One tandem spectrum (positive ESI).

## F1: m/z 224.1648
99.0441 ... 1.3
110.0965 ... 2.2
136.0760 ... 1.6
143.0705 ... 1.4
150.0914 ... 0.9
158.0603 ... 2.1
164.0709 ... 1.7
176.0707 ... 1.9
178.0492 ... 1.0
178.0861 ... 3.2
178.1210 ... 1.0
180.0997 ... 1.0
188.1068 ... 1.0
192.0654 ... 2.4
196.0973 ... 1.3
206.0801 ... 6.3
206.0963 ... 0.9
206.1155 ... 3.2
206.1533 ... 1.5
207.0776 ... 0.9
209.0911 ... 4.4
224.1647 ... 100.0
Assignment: Best ion formula, uncertain: C13H22NO2+. Another ion of the same compound would help confirm this. Retention 2.0 min.

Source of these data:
Source given for the study: environmental samples
MS platform: Q Exactive
Preparation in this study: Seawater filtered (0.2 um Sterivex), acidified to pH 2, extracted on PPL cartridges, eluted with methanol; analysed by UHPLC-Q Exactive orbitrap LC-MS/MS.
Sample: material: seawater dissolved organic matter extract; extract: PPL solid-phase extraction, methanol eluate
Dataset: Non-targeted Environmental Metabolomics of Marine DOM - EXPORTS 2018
